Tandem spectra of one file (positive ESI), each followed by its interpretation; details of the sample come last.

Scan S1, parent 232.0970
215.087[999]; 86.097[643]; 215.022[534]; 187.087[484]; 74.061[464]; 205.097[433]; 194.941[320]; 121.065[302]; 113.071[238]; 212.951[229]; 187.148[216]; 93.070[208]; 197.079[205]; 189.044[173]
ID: Small ions: 121.065 C8H9O+, 113.071 C5H9N2O+, 93.070 C7H9+, 86.097 C5H12N+. Often a marker: 86.097 (leucine or isoleucine immonium); isomers are possible. It comes off at 369 s.

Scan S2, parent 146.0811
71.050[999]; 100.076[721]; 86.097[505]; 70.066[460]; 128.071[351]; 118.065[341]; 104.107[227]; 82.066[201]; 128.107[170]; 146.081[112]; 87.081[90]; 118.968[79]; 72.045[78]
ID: Ion C6H12NO3+, likely [M+H]+ of C6H11NO3; structure open. It comes off at 387 s.
Annotated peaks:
  146.081: precursor
  128.071: C6H10NO2+ (H2O lost)
  100.076: C5H10NO+ (CH2O2 lost)
  87.081: C5H11O+ (CHNO2 lost)
  82.066: C5H8N+ (CH2O2 + H2O lost)
  72.045: C3H6NO+ (C3H6O2 lost)
  71.050: C4H7O+ (C2H5NO2 lost)
  70.066: C4H8N+ (C2H4O3 lost)

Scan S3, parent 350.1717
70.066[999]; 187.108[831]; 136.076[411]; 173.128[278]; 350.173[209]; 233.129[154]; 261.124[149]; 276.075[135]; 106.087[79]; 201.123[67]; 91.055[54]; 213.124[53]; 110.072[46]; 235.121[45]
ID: [M+H]+ of C17H23N3O5; a weak lead is Tyr-Pro-Ala, CC(NC(=O)C1CCCN1C(=O)C(N)Cc1ccc(O)cc1)C(=O)O or something close to it. It comes off at 391 s.
Candidates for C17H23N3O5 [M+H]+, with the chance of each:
  Tyr-Pro-Ala, CC(NC(=O)C1CCCN1C(=O)C(N)Cc1ccc(O)cc1)C(=O)O, p=63%
  something else, p=37%
Annotated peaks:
  350.173: precursor
  276.075: C13H12N2O5+•
  261.124: C14H17N2O3+ (C3H7NO2 lost)
  233.129: C13H17N2O2+
  213.124: C10H17N2O3+
  201.123: C9H17N2O3+
  187.108: C8H15N2O3+
  173.128: C8H17N2O2+
  136.076: C8H10NO+
  110.072: C5H8N3+
  106.087: C4H12NO2+
  91.055: C7H7+
  70.066: C4H8N+

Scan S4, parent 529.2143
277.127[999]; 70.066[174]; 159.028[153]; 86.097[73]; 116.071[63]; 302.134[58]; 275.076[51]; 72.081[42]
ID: Small ions: 116.071 C5H10NO2+, 86.097 C5H12N+. It comes off at 438 s.

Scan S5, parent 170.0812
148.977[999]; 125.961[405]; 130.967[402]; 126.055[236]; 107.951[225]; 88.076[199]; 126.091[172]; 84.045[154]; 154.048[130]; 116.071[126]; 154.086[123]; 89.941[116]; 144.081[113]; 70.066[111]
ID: Tentative composition C8H12NO3+. Much of the strong signal is not assigned to this ion. It comes off at 366 s.

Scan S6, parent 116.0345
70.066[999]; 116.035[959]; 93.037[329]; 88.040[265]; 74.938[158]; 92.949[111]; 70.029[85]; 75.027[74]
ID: Composition C4H6NO3+; not identified further. May be an in-source fragment. Much of the strong signal is not assigned to this ion. It comes off at 416 s.

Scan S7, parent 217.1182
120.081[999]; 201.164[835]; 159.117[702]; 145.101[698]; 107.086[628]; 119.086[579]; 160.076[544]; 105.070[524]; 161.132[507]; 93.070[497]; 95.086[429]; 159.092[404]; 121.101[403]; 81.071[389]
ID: Composition C9H17N2O4+; not identified further. A better scan would help confirm this. Much of the strong signal is not assigned to this ion. It comes off at 358 s.

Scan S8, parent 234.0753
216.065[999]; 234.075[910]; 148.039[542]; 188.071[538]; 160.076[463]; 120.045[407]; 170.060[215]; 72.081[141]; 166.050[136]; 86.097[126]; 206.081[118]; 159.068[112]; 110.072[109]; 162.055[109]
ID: Tentative composition C12H12NO4+. This spectrum alone may not be enough to confirm it. It comes off at 403 s.
Annotated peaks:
  234.075: precursor
  216.065: C12H10NO3+ (H2O lost)
  206.081: C11H12NO3+ (CO lost)
  188.071: C11H10NO2+ (CH2O2 lost)
  170.060: C11H8NO+ (CH2O2 + H2O lost)
  166.050: C8H8NO3+ (C4H4O lost)
  162.055: C9H8NO2+ (C3H4O2 lost)
  160.076: C10H10NO+ (C2H2O3 lost)
  159.068: C10H9NO+•
  148.039: C8H6NO2+ (C4H6O2 lost)
  120.045: C7H6NO+

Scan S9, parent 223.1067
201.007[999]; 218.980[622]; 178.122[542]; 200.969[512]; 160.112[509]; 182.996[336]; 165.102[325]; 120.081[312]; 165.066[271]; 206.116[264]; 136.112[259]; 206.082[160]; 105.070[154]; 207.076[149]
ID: Neutral losses: NH3 to 206.082. Small ions: 165.102 C9H13N2O+, 160.112 C11H14N+, 136.112 C9H14N+, 120.081 C8H10N+, 105.070 C8H9+. Often a marker: 120.081 (phenylalanine immonium); isomers are possible. It comes off at 439 s.

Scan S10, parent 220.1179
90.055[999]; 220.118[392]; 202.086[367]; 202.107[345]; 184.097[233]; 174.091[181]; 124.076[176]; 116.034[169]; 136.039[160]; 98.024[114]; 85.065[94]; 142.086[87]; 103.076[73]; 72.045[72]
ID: [M+H]+ of C9H17NO5, probably pantothenic acid, CC(C)(CO)C(O)C(=O)NCCC(=O)O. It comes off at 404 s.
Candidates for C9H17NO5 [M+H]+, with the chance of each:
  pantothenic acid, CC(C)(CO)C(O)C(=O)NCCC(=O)O, p=84%
  something else, p=16%
Annotated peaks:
  220.118: precursor
  202.107: C9H16NO4+ (H2O lost)
  184.097: C9H14NO3+ (2 H2O lost)
  142.086: C7H12NO2+ (C2H6O3 lost)
  136.039: C7H6NO2+ (C2H12O3 lost)
  124.076: C7H10NO+ (C2H8O4 lost)
  116.034: C4H6NO3+ from *C(=O)NCCC(=O)O
  103.076: C5H11O2+ from *C(O)C(C)(C)CO
  98.024: C4H4NO2+
  90.055: C3H8NO2+
  85.065: C5H9O+
  72.045: C3H6NO+

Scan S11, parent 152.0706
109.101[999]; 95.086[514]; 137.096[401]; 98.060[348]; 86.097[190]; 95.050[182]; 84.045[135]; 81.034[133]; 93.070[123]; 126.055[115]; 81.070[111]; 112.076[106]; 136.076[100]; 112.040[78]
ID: Composition C8H10NO2+; not identified further. Much of the strong signal is not assigned to this ion. It comes off at 374 s.

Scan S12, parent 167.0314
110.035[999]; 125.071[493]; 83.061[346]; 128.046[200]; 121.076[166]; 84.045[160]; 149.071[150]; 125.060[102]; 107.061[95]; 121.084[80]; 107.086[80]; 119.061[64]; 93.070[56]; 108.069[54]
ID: Composition C6H8NaO4+; not identified further. Another ion of the same compound would help confirm this. It comes off at 410 s.

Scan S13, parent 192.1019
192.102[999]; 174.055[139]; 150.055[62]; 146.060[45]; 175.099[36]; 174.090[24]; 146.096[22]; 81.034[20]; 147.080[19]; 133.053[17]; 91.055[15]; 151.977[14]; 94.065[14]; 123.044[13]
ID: Composition C11H14NO2+; not identified further. It comes off at 423 s.
Annotated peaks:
  192.102: precursor
  175.099: C11H13NO+•
  150.055: C8H8NO2+ (C3H6 lost)
  147.080: C10H11O+ (CH3NO lost)
  146.096: C10H12N+ (CH2O2 lost)
  146.060: C9H8NO+ (C2H6O lost)
  133.053: C8H7NO+•
  123.044: C7H7O2+ (C4H7N lost)
  94.065: C6H8N+ (C5H6O2 lost)
  91.055: C7H7+
  81.034: C5H5O+

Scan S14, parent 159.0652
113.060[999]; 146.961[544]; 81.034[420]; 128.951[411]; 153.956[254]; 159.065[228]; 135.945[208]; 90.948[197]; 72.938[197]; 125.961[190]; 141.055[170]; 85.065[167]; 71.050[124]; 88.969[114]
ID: Tentative composition C7H11O4+. This spectrum alone may not be enough to confirm it. Much of the strong signal is not assigned to this ion. It comes off at 384 s.

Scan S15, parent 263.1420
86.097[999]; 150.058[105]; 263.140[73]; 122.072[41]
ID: Ion C11H23N2O3S+, likely [M+H]+ of C11H22N2O3S; structure open. Class: Carboxylic acids and derivatives. It comes off at 417 s.
Candidates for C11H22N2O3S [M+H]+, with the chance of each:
  Leu-met, CSCCC(NC(=O)C(N)CC(C)C)C(=O)O, p=17%
  H-Ile-Met-OH, CCC(C)C(N)C(=O)NC(CCSC)C(=O)O, p=7%
  something else, p=76%
Annotated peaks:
  263.140: precursor
  150.058: C5H12NO2S+
  86.097: C5H12N+

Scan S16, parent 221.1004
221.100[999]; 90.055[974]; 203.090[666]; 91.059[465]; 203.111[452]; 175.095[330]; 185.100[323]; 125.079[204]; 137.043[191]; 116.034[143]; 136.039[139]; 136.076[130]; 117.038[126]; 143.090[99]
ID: Neutral losses: H2O to 203.090, CH2O2 to 175.095. Small ions: 90.055 C3H8NO2+. It comes off at 406 s.

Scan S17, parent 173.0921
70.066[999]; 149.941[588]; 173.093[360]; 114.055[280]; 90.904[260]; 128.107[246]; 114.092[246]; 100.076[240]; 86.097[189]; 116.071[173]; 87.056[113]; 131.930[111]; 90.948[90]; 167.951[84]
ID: Ion C7H13N2O3+, likely [M+H]+ of C7H12N2O3; structure open. It comes off at 366 s.
Annotated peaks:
  173.093: precursor
  116.071: C5H10NO2+ (C2H3NO lost)
  114.092: C6H12NO+ (CHNO2 lost)
  114.055: C5H8NO2+ (C2H5NO lost)
  100.076: C5H10NO+ (C2H3NO2 lost)
  87.056: C3H7N2O+ (C4H6O2 lost)
  86.097: C5H12N+ (C2HNO3 lost)
  70.066: C4H8N+

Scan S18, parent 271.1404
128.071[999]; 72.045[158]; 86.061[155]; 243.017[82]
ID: Tentative composition C11H19N4O4+. It comes off at 415 s.
Annotated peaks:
  128.071: C6H10NO2+
  86.061: C4H8NO+
  72.045: C3H6NO+

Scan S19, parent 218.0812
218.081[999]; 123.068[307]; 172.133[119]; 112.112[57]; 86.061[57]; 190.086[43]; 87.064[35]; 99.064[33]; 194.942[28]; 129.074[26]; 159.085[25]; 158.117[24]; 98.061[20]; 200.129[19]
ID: Tentative composition C12H12NO3+. This spectrum alone may not be enough to confirm it. It comes off at 398 s.
Annotated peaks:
  218.081: precursor
  190.086: C11H12NO2+ (CO lost)
  123.068: C7H9NO+•
  98.061: C5H8NO+
  86.061: C4H8NO+

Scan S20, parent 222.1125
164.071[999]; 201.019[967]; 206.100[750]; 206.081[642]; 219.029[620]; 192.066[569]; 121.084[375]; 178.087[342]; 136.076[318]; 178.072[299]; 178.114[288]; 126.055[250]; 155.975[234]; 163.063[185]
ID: Tentative composition C12H16NO3+. It comes off at 367 s.
Annotated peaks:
  206.081: C11H12NO3+ (CH4 lost)
  192.066: C10H10NO3+ (C2H6 lost)
  178.087: C10H12NO2+ (C2H4O lost)
  164.071: C9H10NO2+ (C3H6O lost)
  163.063: C9H9NO2+•
  136.076: C8H10NO+ (C4H6O2 lost)
  126.055: C6H8NO2+ (C6H8O lost)

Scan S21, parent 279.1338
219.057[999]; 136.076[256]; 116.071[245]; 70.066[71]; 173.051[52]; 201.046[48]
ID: Tentative composition C14H19N2O4+. It comes off at 407 s.

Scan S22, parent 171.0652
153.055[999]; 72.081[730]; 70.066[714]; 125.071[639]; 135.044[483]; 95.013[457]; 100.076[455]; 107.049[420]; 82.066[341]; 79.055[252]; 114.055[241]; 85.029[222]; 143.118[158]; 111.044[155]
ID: Neutral losses: H2O to 153.055, 2 H2O to 135.044, C2H4O2 to 111.044, CH2O2 + H2O to 107.049. Small ions: 153.055 C8H9O3+, 125.071 C6H9N2O+, 114.055 C5H8NO2+, 111.044 C6H7O2+, 107.049 C7H7O+, 95.013 C5H3O2+, 85.029 C4H5O2+, 79.055 C6H7+. It comes off at 362 s.

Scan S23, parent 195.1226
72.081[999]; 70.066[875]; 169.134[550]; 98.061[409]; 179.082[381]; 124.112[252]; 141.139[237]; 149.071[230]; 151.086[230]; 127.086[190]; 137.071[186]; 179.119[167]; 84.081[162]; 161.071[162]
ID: Small ions: 149.071 C8H9N2O+, 137.071 C7H9N2O+, 127.086 C6H11N2O+, 124.112 C8H14N+, 98.061 C5H8NO+, 84.081 C5H10N+. Often a marker: 84.081 (lysine or pipecolate immonium); isomers are possible. It comes off at 389 s.

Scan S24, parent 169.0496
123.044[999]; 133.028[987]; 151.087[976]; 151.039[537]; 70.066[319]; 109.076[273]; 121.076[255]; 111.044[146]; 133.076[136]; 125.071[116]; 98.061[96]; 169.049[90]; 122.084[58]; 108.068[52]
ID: Neutral losses: H2O to 151.039, 2 H2O to 133.028, CH2O2 to 123.044. Small ions: 123.044 C7H7O2+, 111.044 C6H7O2+. It comes off at 411 s.

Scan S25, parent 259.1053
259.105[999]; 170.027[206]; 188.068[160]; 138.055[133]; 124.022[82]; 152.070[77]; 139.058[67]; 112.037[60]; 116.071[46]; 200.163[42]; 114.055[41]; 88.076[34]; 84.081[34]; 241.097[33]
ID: Ion C12H16N2NaO3+, likely [M+Na]+ of C12H16N2O3; structure open. Another ion of the same compound would help confirm this. It comes off at 363 s.
Annotated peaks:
  259.105: precursor
  188.068: C9H11NNaO2+ (C3H5NO lost)
  152.070: C8H10NO2+
  138.055: C7H8NO2+
  116.071: C5H10NO2+
  114.055: C5H8NO2+
  112.037: C3H7NNaO2+
  88.076: C4H10NO+
  84.081: C5H10N+

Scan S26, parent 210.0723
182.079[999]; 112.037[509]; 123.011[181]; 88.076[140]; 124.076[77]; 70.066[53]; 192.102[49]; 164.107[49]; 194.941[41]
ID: Neutral losses: CO to 182.079. Small ions: 124.076 C7H10NO+, 88.076 C4H10NO+. It comes off at 388 s.

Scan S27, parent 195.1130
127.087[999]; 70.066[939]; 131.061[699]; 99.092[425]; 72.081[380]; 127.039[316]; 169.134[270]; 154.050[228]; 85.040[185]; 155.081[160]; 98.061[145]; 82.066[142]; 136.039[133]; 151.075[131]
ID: Tentative composition C10H15N2O2+. It comes off at 437 s.
Annotated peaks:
  155.081: C7H11N2O2+ (C3H4 lost)
  151.075: C9H11O2+ (CH4N2 lost)
  136.039: C7H6NO2+ (C3H9N lost)
  131.061: C8H7N2+ (C2H8O2 lost)
  127.087: C6H11N2O+ (C4H4O lost)
  99.092: C5H11N2+ (C5H4O2 lost)
  98.061: C5H8NO+ (C5H7NO lost)
  85.040: C3H5N2O+
  82.066: C5H8N+
  72.081: C4H10N+
  70.066: C4H8N+

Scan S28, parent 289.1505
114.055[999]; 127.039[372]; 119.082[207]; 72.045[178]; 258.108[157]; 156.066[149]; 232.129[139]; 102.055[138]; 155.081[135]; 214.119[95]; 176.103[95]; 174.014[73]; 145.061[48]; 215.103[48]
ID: Ion C11H21N4O5+, likely [M+H]+ of C11H20N4O5; structure open. It comes off at 353 s.
Annotated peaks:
  258.108: C10H16N3O5+ (CH5N lost)
  232.129: C9H18N3O4+ (C2H3NO lost)
  215.103: C9H15N2O4+ (C2H6N2O lost)
  214.119: C9H16N3O3+ (C2H5NO2 lost)
  176.103: C6H14N3O3+
  174.014: C4H4N3O5+
  156.066: C7H10NO3+
  155.081: C7H11N2O2+
  145.061: C5H9N2O3+
  127.039: C6H7O3+
  119.082: C4H11N2O2+
  114.055: C5H8NO2+
  102.055: C4H8NO2+
  72.045: C3H6NO+

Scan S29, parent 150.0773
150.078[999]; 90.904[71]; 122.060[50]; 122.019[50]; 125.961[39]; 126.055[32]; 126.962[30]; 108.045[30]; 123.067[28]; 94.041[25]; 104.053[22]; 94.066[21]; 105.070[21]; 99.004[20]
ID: Tentative composition C6H8N5+. It comes off at 380 s.

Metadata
Acquired on: Q Exactive
Medium: modified MYM agar
Extract: ethyl acetate
Run type: medium control
Study: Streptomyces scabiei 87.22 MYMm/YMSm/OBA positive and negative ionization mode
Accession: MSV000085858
